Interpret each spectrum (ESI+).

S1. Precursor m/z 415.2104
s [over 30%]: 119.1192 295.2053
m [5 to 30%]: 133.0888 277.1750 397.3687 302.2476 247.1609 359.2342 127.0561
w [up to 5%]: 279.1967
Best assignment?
Tentative composition C24H31O6+. This scan alone may not settle the call. Much of the strong signal is not assigned to this ion. Retention 691 s.

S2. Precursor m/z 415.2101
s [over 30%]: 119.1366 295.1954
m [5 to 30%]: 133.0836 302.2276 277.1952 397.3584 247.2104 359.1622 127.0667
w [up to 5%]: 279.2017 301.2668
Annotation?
Tentative composition C24H31O6+. This scan alone may not settle the call. Much of the strong signal is not assigned to this ion. Retention 692 s.

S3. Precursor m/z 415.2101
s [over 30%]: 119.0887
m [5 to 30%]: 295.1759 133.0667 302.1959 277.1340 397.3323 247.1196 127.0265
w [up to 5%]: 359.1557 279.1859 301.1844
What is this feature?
Tentative composition C24H31O6+. This scan alone may not settle the call. Much of the strong signal is not assigned to this ion. Retention 689 s.

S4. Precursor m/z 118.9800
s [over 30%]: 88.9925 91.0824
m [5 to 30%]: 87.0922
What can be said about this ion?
Reads as inorganic or metal-containing ion. This scan alone may not settle the call. Retention 693 s.

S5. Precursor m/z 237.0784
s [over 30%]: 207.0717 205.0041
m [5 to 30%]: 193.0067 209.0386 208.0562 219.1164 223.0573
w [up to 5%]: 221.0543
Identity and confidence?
Reads as siloxane background ion. This scan alone may not settle the call. Retention 691 s.

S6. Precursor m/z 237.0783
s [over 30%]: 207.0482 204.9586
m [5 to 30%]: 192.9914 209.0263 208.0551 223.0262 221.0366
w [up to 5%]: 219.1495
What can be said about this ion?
Reads as siloxane background ion. This scan alone may not settle the call. Retention 689 s.

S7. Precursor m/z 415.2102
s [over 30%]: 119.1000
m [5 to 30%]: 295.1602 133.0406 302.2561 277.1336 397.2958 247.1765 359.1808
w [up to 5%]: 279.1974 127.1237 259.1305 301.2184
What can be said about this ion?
Tentative composition C24H31O6+. This scan alone may not settle the call. Much of the strong signal is not assigned to this ion. Retention 693 s.

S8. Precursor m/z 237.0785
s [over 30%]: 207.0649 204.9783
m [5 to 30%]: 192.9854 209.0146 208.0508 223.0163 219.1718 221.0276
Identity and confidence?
Reads as siloxane background ion. This scan alone may not settle the call. Retention 687 s.

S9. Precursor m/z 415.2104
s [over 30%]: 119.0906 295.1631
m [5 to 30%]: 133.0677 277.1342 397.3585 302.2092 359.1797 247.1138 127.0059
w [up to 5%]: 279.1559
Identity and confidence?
Tentative composition C24H31O6+. This scan alone may not settle the call. Retention 693 s.

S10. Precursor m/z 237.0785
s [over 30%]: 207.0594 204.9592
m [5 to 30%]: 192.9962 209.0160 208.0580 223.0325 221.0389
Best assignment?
Reads as siloxane background ion. This scan alone may not settle the call. Retention 693 s.

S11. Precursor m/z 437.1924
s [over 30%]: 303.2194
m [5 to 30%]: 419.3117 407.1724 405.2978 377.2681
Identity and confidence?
Tentative composition C24H30NaO6+. This ion alone may not settle the call. Much of the strong signal is not assigned to this ion. Retention 691 s.

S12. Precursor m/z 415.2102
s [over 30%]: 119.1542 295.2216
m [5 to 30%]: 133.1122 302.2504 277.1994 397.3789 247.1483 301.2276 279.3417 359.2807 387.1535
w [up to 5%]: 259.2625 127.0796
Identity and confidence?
Tentative composition C24H31O6+. This scan alone may not settle the call. Much of the strong signal is not assigned to this ion. Retention 690 s.

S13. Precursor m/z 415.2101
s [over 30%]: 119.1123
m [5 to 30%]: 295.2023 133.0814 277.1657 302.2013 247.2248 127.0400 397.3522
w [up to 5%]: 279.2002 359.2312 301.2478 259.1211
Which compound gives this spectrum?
Tentative composition C24H31O6+. This scan alone may not settle the call. Much of the strong signal is not assigned to this ion. Retention 688 s.

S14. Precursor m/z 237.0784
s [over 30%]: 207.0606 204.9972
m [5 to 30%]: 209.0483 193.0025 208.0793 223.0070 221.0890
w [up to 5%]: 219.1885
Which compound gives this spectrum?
Reads as siloxane background ion. This scan alone may not settle the call. Retention 690 s.

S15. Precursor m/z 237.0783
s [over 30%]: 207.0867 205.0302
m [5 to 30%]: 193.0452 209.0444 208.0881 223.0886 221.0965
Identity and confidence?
Reads as siloxane background ion. This scan alone may not settle the call. Retention 692 s.

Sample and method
Organism or sample type: Homo sapiens
Mass spectrometer: LTQ Orbitrap Velos (Thermo Scientific)
Run details: material: maternal plasma
Data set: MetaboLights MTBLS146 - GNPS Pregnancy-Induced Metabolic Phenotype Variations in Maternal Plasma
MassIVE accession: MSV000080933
